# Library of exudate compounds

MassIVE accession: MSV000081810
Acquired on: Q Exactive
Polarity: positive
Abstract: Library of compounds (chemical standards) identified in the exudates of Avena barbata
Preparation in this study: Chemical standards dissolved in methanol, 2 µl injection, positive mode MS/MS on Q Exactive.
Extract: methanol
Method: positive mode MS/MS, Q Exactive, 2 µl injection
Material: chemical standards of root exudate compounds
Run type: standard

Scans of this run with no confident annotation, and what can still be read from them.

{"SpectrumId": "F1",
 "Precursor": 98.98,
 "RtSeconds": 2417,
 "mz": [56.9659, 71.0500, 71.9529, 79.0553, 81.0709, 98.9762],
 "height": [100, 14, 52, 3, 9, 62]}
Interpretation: Reads as inorganic or metal-containing ion.

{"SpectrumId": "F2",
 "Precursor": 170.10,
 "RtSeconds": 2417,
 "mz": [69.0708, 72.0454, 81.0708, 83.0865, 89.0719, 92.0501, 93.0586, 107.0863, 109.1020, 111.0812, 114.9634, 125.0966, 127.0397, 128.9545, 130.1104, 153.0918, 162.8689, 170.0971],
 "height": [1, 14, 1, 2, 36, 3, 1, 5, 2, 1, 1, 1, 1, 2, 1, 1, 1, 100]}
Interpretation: Fragments with one fitting formula: 109.1020 C8H13+, 107.0863 C8H11+, 83.0865 C6H11+.

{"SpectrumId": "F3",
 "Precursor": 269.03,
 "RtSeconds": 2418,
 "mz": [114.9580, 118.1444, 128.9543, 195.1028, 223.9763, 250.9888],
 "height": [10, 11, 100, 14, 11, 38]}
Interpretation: Reads as inorganic or metal-containing ion.

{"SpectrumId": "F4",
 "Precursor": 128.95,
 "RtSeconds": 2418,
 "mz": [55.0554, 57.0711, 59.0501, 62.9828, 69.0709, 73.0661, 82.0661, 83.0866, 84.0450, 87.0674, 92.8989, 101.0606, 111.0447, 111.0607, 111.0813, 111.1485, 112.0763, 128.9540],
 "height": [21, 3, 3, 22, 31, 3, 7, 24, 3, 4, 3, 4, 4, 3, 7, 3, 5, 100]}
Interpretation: Not annotated.

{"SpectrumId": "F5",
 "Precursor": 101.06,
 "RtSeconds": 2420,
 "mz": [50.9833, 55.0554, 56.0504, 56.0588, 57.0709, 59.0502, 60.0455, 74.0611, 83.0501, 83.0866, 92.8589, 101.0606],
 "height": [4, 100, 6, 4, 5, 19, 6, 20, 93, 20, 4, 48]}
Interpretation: Fragments with one fitting formula: 83.0501 C5H7O+.

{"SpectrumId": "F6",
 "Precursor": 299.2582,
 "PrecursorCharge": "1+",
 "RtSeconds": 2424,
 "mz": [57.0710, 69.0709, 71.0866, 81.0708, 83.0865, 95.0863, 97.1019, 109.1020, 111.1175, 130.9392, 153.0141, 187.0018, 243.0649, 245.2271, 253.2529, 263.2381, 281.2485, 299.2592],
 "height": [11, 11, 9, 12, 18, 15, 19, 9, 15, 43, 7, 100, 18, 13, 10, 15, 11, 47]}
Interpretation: Fragments with one fitting formula: 111.1175 C8H15+, 109.1020 C8H13+, 97.1019 C7H13+, 95.0863 C7H11+, 83.0865 C6H11+, 81.0708 C6H9+.

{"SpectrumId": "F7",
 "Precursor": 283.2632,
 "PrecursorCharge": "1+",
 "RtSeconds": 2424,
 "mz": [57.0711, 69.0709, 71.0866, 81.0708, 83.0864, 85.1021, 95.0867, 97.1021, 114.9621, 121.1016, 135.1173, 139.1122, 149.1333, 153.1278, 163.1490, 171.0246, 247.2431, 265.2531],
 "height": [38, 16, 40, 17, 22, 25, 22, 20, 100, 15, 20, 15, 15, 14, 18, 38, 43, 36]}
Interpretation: Fragments with one fitting formula: 153.1278 C10H17O+, 139.1122 C9H15O+, 97.1021 C7H13+, 85.1021 C6H13+, 83.0864 C6H11+, 81.0708 C6H9+.

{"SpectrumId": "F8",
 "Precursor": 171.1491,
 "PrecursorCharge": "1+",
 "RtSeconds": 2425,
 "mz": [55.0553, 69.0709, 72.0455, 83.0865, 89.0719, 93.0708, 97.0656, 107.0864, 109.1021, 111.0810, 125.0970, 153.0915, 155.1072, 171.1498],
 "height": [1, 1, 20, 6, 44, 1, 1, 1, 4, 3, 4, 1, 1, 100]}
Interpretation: Fragments with one fitting formula: 125.0970 C8H13O+, 111.0810 C7H11O+, 109.1021 C8H13+, 89.0719 C3H9N2O+, 83.0865 C6H11+.
